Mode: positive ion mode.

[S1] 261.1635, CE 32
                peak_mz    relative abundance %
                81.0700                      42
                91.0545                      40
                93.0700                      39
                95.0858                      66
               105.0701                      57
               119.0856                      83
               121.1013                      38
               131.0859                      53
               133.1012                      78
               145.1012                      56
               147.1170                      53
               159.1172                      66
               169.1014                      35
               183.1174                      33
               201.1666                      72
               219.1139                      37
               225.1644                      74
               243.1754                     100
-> Ion formula probably C20H21+. May be an in-source fragment. Confidence 0.64. The spectrum may be mixed. Eluted at 573 s.
Peak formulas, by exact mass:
- 81.0700 C6H9+ (C14H12 lost)
- 91.0545 C7H7+ (C13H14 lost)
- 93.0700 C7H9+ (C13H12 lost)
- 95.0858 C7H11+ (C13H10 lost)
- 105.0701 C8H9+ (C12H12 lost)
- 119.0856 C9H11+ (C11H10 lost)
- 121.1013 C9H13+ (C11H8 lost)
- 131.0859 C10H11+ (C10H10 lost)
- 133.1012 C10H13+ (C10H8 lost)
- 145.1012 C11H13+ (C9H8 lost)
- 147.1170 C11H15+ (C9H6 lost)
- 159.1172 C12H15+ (C8H6 lost)
- 169.1014 C13H13+ (C7H8 lost)
- 183.1174 C14H15+ (C6H6 lost)

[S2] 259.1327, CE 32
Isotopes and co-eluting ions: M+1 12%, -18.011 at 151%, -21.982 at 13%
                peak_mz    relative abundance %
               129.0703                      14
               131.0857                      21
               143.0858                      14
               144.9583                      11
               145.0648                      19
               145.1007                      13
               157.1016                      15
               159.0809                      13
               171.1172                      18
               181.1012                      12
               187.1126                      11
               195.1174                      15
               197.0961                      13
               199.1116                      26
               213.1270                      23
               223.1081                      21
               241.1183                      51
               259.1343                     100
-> The ion is C16H19O3+. Confidence 0.99. Eluted at 573 s.
Peak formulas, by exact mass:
- 129.0703 C10H9+ (C6H10O3 lost)
- 131.0857 C10H11+ (C6H8O3 lost)
- 143.0858 C11H11+ (C5H8O3 lost)
- 145.0648 C10H9O+ (C6H10O2 lost)
- 145.1007 C11H13+ (C5H6O3 lost)
- 157.1016 C12H13+ (C4H6O3 lost)
- 159.0809 C11H11O+ (C5H8O2 lost)
- 171.1172 C13H15+ (C3H4O3 lost)
- 181.1012 C14H13+ (C2H6O3 lost)
- 187.1126 C13H15O+ (C3H4O2 lost)
- 195.1174 C15H15+ (CH2O2 + H2O lost)
- 197.0961 C14H13O+ (C2H6O2 lost)
- 199.1116 C14H15O+ (C2H4O2 lost)
- 213.1270 C15H17O+ (CH2O2 lost)
- 259.1343 C16H19O3+ (precursor)

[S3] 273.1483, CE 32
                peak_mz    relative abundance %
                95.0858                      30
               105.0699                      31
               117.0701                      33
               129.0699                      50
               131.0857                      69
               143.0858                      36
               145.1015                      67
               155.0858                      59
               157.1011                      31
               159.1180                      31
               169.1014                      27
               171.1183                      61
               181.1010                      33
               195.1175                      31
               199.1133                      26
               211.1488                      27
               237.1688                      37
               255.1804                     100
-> Ion formula probably C17H21O3+. This ion alone may not settle the call. Confidence 0.81. The spectrum may be mixed. Eluted at 572 s.
Peak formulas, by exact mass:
- 95.0858 C7H11+ (C10H10O3 lost)
- 105.0699 C8H9+ (C9H12O3 lost)
- 117.0701 C9H9+ (C8H12O3 lost)
- 129.0699 C10H9+ (C7H12O3 lost)
- 131.0857 C10H11+ (C7H10O3 lost)
- 143.0858 C11H11+ (C6H10O3 lost)
- 145.1015 C11H13+ (C6H8O3 lost)
- 155.0858 C12H11+ (C5H10O3 lost)
- 157.1011 C12H13+ (C5H8O3 lost)
- 169.1014 C13H13+ (C4H8O3 lost)
- 181.1010 C14H13+ (C3H8O3 lost)
- 195.1175 C15H15+ (C2H6O3 lost)
- 211.1488 C16H19+ (CH2O3 lost)

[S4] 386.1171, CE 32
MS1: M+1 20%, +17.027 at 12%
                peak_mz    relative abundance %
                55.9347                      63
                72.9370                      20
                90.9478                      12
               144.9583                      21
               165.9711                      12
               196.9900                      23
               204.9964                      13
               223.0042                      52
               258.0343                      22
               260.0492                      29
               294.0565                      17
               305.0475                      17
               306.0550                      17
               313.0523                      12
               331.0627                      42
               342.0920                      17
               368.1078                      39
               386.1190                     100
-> Likely iron adduct ion: FeC17H29NO3Cl+. Confidence 0.87. Eluted at 574 s.

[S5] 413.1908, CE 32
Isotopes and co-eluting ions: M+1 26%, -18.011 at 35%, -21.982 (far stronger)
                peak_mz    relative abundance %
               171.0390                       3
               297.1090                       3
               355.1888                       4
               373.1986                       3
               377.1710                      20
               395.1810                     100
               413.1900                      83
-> Losses from the precursor: H2O to 395.1810, 2 H2O to 377.1710. Eluted at 574 s.

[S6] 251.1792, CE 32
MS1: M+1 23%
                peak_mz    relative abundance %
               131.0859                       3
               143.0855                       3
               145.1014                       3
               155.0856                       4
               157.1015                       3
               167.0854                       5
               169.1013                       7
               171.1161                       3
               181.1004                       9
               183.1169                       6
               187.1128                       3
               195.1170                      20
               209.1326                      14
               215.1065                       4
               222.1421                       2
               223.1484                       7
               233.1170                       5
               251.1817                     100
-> Losses from the precursor: C2H4 to 223.1484, C3H6 to 209.1326, C4H8 to 195.1170, C5H8 to 183.1169. Fragments with one fitting formula: 169.1013 C13H13+, 157.1015 C12H13+, 155.0856 C12H11+, 145.1014 C11H13+, 143.0855 C11H11+, 131.0859 C10H11+. Eluted at 572 s.

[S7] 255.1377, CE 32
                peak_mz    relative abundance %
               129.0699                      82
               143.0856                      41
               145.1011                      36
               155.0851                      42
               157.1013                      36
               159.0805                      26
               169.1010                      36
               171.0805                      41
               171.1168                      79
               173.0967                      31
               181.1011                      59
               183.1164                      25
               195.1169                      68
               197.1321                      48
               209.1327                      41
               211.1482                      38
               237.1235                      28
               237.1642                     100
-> Ion formula probably C17H19O2+. Confidence 0.81. The spectrum may be mixed. Eluted at 572 s.
Peak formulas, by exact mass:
- 129.0699 C10H9+ (C7H10O2 lost)
- 143.0856 C11H11+ (C6H8O2 lost)
- 145.1011 C11H13+ (C6H6O2 lost)
- 155.0851 C12H11+ (C5H8O2 lost)
- 157.1013 C12H13+ (C5H6O2 lost)
- 159.0805 C11H11O+ (C6H8O lost)
- 169.1010 C13H13+ (C4H6O2 lost)
- 171.0805 C12H11O+ (C5H8O lost)
- 171.1168 C13H15+ (C4H4O2 lost)
- 173.0967 C12H13O+ (C5H6O lost)
- 181.1011 C14H13+ (C3H6O2 lost)
- 183.1164 C14H15+ (C3H4O2 lost)
- 195.1169 C15H15+ (C2H4O2 lost)
- 197.1321 C15H17+ (C2H2O2 lost)
- 209.1327 C16H17+ (CH2O2 lost)
- 211.1482 C16H19+ (CO2 lost)

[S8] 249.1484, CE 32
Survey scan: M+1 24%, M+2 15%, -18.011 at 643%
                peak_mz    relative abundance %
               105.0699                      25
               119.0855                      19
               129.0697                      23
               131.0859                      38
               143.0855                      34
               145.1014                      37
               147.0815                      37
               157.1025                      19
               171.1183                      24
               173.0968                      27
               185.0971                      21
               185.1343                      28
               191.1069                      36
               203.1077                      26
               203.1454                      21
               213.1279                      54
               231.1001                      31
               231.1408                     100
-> Losses from the precursor: 2 H2O to 213.1279, C2H6O to 203.1077. Fragments with one fitting formula: 145.1014 C11H13+, 143.0855 C11H11+, 131.0859 C10H11+, 129.0697 C10H9+, 119.0855 C9H11+, 105.0699 C8H9+. Eluted at 573 s.

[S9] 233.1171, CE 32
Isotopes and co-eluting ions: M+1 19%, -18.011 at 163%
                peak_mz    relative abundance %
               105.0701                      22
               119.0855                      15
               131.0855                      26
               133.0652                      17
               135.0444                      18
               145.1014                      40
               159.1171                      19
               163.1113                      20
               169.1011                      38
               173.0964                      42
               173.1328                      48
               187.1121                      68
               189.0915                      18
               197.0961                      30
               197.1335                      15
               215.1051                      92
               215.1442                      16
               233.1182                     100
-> The ion is C14H17O3+. Confidence 1.00. Eluted at 572 s.
Peak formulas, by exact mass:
- 105.0701 C8H9+ (C6H8O3 lost)
- 119.0855 C9H11+ (C5H6O3 lost)
- 131.0855 C10H11+ (C4H6O3 lost)
- 133.0652 C9H9O+ (C5H8O2 lost)
- 135.0444 C8H7O2+ (C6H10O lost)
- 145.1014 C11H13+ (C3H4O3 lost)
- 159.1171 C12H15+ (C2H2O3 lost)
- 163.1113 C11H15O+ (C3H2O2 lost)
- 169.1011 C13H13+ (CH2O2 + H2O lost)
- 173.0964 C12H13O+ (C2H4O2 lost)
- 187.1121 C13H15O+ (CH2O2 lost)
- 189.0915 C12H13O2+ (C2H4O lost)
- 197.0961 C14H13O+ (2 H2O lost)
- 233.1182 C14H17O3+ (precursor)

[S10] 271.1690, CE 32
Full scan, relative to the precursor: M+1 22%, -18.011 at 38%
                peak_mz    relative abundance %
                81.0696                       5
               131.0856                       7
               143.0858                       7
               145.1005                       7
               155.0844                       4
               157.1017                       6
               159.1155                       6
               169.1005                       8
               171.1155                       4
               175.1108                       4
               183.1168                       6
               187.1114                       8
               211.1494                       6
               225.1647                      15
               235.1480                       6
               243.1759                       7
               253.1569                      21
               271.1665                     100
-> Losses from the precursor: 2 H2O to 235.1480, CH2O2 to 225.1647. Fragments with one fitting formula: 157.1017 C12H13+, 143.0858 C11H11+, 131.0856 C10H11+, 81.0696 C6H9+. Eluted at 574 s.

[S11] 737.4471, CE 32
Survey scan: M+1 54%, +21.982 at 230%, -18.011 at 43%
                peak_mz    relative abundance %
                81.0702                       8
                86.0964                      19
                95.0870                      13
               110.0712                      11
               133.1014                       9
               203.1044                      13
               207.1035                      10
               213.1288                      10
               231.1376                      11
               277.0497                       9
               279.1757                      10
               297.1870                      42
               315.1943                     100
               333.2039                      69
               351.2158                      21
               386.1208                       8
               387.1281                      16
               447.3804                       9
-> Fragments with one fitting formula: 133.1014 C10H13+, 110.0712 C5H8N3+, 86.0964 C5H12N+, 81.0702 C6H9+. Possible markers: 86.0964 (leucine or isoleucine immonium). Eluted at 573 s.

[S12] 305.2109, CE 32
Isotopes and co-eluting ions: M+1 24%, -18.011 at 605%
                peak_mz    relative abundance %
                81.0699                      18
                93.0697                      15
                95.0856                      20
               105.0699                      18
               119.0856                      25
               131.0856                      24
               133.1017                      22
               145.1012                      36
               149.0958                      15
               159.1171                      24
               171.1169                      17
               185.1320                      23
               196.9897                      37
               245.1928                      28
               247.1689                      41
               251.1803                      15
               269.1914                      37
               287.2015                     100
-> Losses from the precursor: H2O to 287.2015, 3 H2O to 251.1803. Fragments with one fitting formula: 171.1169 C13H15+, 159.1171 C12H15+, 145.1012 C11H13+, 133.1017 C10H13+, 131.0856 C10H11+, 119.0856 C9H11+, 105.0699 C8H9+, 95.0856 C7H11+, 93.0697 C7H9+, 81.0699 C6H9+. Eluted at 573 s.

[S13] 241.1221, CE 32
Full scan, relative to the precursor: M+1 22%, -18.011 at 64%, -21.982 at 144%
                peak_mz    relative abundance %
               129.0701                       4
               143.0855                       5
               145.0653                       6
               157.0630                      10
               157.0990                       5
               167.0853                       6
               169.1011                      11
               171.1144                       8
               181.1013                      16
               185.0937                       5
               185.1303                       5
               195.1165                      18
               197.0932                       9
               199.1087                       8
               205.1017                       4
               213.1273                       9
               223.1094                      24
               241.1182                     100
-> Losses from the precursor: CO to 213.1273, 2 H2O to 205.1017, CH2O2 to 195.1165, C2H4O2 to 181.1013. Fragments with one fitting formula: 169.1011 C13H13+, 143.0855 C11H11+, 129.0701 C10H9+. Eluted at 573 s.

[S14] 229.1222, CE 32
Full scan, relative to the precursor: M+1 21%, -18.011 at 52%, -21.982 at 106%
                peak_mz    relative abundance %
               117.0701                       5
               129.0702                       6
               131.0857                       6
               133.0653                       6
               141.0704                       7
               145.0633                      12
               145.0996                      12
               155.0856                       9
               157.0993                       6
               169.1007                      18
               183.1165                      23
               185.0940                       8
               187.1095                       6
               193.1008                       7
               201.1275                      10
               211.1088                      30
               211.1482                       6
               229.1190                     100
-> Losses from the precursor: CO to 201.1275, 2 H2O to 193.1008, CH2O2 to 183.1165, C2H4O2 to 169.1007. Fragments with one fitting formula: 169.1007 C13H13+, 155.0856 C12H11+, 141.0704 C11H9+, 131.0857 C10H11+, 129.0702 C10H9+, 117.0701 C9H9+. Eluted at 573 s.

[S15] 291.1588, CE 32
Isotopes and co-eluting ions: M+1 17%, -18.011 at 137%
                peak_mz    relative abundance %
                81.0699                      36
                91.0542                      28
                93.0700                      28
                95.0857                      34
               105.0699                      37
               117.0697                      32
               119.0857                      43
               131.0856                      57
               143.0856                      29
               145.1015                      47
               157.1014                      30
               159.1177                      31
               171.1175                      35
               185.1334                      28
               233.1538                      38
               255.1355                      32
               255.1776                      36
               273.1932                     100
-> Ion formula probably C17H23O4+. This scan alone may not settle the call. Confidence 0.82. Eluted at 573 s.
Peak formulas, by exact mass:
- 81.0699 C6H9+
- 91.0542 C7H7+
- 93.0700 C7H9+ (C10H14O4 lost)
- 95.0857 C7H11+ (C10H12O4 lost)
- 105.0699 C8H9+ (C9H14O4 lost)
- 117.0697 C9H9+ (C8H14O4 lost)
- 119.0857 C9H11+ (C8H12O4 lost)
- 131.0856 C10H11+ (C7H12O4 lost)
- 143.0856 C11H11+ (C6H12O4 lost)
- 145.1015 C11H13+ (C6H10O4 lost)
- 157.1014 C12H13+ (C5H10O4 lost)
- 159.1177 C12H15+ (C5H8O4 lost)
- 171.1175 C13H15+ (C4H8O4 lost)
- 185.1334 C14H17+ (C3H6O4 lost)
- 233.1538 C15H21O2+ (C2H2O2 lost)

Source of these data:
Mass spectrometer: Thermo Q Exactive HF-X Orbitrap
Sample: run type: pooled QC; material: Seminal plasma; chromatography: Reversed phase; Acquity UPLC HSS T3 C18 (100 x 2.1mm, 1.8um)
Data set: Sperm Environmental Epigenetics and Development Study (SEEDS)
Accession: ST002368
